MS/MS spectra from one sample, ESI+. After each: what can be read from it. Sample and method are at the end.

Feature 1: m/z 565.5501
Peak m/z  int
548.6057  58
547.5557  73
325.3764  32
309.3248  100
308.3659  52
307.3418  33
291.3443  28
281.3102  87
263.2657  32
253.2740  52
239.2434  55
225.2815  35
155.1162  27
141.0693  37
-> Fragments with one fitting formula: 141.0693 C11H9+. No formula scored well. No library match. RT = 72.3 min

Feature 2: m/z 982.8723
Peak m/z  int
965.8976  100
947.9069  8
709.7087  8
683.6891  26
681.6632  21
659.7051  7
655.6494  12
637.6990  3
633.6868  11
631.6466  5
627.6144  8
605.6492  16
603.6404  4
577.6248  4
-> Best ion formula, uncertain: C63H116NO6+. Some main peaks are unassigned, so the spectrum may be mixed. RT = 72.3 min

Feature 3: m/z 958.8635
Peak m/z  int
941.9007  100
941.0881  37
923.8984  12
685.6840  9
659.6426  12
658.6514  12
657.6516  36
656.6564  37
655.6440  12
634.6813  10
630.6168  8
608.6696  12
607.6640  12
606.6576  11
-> Best ion formula, uncertain: C61H114NO6+. What was isolated is the M+2 isotope of that ion. RT = 72.3 min

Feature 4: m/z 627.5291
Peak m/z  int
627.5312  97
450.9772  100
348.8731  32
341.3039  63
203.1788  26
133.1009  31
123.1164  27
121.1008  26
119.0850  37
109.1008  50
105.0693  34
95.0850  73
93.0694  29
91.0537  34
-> The ion is C41H71O4+. Class: Glycerolipids. RT = 72.3 min.
Peak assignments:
  627.5312: C41H71O4+ precursor
  341.3039: C21H41O3+
  203.1788: C15H23+
  133.1009: C10H13+
  123.1164: C9H15+
  121.1008: C9H13+
  119.0850: C9H11+
  109.1008: C8H13+
  105.0693: C8H9+
  95.0850: C7H11+
  93.0694: C7H9+
  91.0537: C7H7+

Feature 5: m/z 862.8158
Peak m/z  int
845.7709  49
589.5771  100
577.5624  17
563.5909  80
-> Best ion formula, uncertain: C55H108NO5+. This scan alone may not settle the call. Some main peaks are unassigned, so the spectrum may be mixed. RT = 72.4 min

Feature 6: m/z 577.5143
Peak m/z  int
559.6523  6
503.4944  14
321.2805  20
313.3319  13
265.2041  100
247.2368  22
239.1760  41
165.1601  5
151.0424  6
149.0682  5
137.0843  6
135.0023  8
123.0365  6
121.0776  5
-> The ion is C37H69O4+. This scan alone may not settle the call. RT = 72.4 min

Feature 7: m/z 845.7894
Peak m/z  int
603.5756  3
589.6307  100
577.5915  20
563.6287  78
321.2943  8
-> Best ion formula, uncertain: C55H105O5+. This scan alone may not settle the call. RT = 72.4 min

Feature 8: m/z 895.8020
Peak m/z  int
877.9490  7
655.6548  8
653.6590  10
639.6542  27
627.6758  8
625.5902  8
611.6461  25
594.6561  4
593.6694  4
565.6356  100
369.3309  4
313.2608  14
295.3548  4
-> The ion is C59H107O5+. This scan alone may not settle the call. Some main peaks are unassigned, so the spectrum may be mixed. RT = 72.5 min

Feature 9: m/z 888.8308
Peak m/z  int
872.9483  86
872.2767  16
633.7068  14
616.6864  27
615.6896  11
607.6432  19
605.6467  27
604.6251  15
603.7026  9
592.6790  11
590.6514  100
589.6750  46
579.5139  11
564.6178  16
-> Best ion formula, uncertain: C57H110NO5+. This scan alone may not settle the call. RT = 72.5 min

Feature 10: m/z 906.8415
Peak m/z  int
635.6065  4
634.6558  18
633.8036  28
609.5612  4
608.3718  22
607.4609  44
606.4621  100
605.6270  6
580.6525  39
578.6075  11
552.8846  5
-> Best ion formula, uncertain: C57H112NO6+. Some main peaks are unassigned, so the spectrum may be mixed. RT = 72.5 min

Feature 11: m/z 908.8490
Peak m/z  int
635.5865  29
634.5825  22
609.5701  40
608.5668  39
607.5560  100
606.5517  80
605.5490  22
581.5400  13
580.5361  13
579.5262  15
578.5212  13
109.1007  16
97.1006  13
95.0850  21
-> The ion is C57H112NO6+. What was isolated is the M+2 isotope of that ion. RT = 72.6 min

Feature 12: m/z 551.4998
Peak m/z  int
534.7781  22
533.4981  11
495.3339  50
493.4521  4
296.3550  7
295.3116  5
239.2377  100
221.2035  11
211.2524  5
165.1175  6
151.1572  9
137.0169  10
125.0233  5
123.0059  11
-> Best ion formula, uncertain: C35H67O4+. RT = 72.6 min

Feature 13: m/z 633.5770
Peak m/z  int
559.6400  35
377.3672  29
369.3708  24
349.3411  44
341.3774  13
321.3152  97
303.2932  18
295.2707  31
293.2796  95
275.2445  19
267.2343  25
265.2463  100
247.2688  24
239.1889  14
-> Best ion formula, uncertain: C41H77O4+. This scan alone may not settle the call. RT = 72.6 min

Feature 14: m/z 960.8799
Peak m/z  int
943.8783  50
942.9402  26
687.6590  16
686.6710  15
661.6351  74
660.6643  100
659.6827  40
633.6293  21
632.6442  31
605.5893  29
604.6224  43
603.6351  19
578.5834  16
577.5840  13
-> The ion is C61H116NO6+. What was isolated is the M+2 isotope of that ion. RT = 72.6 min

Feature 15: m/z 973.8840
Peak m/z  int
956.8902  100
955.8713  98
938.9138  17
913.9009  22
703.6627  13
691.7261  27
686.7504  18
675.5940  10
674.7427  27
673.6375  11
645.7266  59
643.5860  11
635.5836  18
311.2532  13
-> Best ion formula, uncertain: C61H117N2O6+. This ion alone may not settle the call. RT = 72.7 min

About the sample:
Organism: Homo sapiens
MS platform: LTQ Orbitrap Velos
Preparation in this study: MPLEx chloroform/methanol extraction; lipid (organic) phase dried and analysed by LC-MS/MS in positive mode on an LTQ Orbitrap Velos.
Time: 0 hours
Method: lipidomics, positive mode
Material: Calu-3 2B4 cells
Treatment: MERS-CoV delta16 mutant infection
Dataset: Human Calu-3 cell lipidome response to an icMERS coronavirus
